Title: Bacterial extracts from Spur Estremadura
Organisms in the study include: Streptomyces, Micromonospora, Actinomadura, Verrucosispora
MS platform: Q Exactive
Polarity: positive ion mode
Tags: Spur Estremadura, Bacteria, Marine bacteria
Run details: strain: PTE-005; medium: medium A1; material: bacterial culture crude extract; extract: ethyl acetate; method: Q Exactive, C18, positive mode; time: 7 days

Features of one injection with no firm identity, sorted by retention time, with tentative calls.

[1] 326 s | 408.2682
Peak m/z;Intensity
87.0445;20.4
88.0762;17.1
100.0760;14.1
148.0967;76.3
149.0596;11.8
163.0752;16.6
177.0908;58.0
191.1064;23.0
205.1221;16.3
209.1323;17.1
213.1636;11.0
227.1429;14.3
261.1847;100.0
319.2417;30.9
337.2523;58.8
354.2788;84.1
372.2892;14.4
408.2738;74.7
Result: By mass alone: 148.0967 C6H14NO3+, 100.0760 C5H10NO+, 88.0762 C4H10NO+, 87.0445 C4H7O2+. Formula: undetermined. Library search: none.

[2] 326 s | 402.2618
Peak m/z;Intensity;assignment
110.0579;2.6;
127.1117;2.7;
139.1117;8.1;C9H15O+
151.1116;17.2;C10H15O+
165.1273;2.6;
169.1222;8.8;C10H17O2+
170.0786;100.0;C6H13NNaO3+
183.1379;9.3;C11H19O2+
193.1587;1.8;
221.1533;2.3;
291.2316;1.9;
295.2267;3.2;
303.2317;4.0;
309.2419;2.1;
321.2421;15.0;C20H33O3+
339.2527;30.0;C20H35O4+
357.2632;8.3;
402.2610;2.9;C22H37NNaO4+ precursor
Result: Best ion formula, uncertain: C22H37NNaO4+. This ion alone may not settle the call.

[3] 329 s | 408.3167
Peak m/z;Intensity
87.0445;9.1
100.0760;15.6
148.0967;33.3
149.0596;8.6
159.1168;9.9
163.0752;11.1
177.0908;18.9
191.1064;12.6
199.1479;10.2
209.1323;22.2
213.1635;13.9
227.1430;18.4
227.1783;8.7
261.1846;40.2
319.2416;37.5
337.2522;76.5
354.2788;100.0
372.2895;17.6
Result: By mass alone: 159.1168 C12H15+, 148.0967 C6H14NO3+, 100.0760 C5H10NO+, 87.0445 C4H7O2+. Formula: undetermined. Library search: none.

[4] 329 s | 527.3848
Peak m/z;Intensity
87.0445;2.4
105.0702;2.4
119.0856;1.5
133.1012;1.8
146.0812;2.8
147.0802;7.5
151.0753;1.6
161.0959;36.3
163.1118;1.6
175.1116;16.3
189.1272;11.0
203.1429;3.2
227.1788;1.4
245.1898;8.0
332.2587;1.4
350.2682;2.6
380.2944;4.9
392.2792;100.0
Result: Candidate ion formulas, none certain: C32H51N2O4+ (score 0.41, explains 95%). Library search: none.

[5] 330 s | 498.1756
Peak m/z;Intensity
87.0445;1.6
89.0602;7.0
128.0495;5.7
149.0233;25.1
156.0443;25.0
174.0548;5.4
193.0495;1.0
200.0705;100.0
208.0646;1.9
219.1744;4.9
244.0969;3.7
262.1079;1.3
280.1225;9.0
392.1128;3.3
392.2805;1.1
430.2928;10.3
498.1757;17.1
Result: Candidate ion formulas, none certain: C26H28NO9+ (score 0.85, explains 81%). Under C26H28NO9+: fragment formulas: 200.0705 C12H10NO2+, 174.0548 C10H8NO2+, 156.0443 C10H6NO+, 149.0233 C8H5O3+, 128.0495 C9H6N+, 89.0602 C4H9O2+. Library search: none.

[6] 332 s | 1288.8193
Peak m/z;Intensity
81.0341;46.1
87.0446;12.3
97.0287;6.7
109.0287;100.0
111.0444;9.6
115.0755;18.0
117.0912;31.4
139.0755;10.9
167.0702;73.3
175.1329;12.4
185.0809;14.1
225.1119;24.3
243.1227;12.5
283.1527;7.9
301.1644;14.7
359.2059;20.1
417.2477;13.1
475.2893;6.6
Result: By mass alone: 117.0912 C6H13O2+, 115.0755 C6H11O2+, 111.0444 C6H7O2+, 109.0287 C6H5O2+, 97.0287 C5H5O2+, 87.0446 C4H7O2+, 81.0341 C5H5O+. Formula: undetermined. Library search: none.

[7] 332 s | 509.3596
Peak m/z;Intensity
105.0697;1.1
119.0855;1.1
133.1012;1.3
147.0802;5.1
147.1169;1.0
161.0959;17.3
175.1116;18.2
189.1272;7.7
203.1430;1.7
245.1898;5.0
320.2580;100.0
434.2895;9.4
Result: Candidate ion formulas, none certain: C28H49N2O6+ (score 0.15, explains 100%). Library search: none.

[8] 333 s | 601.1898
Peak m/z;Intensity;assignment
129.0521;2.9;C4H10NaO3+
147.0807;1.2;C10H11O+
161.0959;3.2;C11H13O+
175.1116;4.9;C12H15O+
176.1148;2.1;
189.1268;2.3;C13H17O+
277.0678;2.0;C12H14NaO6+
347.1103;2.6;C16H20NaO7+
365.1202;11.3;C16H22NaO8+
392.2792;1.5;
411.2746;2.2;
412.2374;11.2;
412.2884;2.3;
434.2889;2.5;
435.2928;5.8;
454.2559;5.7;
513.1405;1.3;C26H25O11+
601.1879;100.0;C28H34NaO13+ precursor
Result: Ion C28H34NaO13+, likely [M+Na]+ of C28H34O13; structure open. This ion alone may not settle the call.
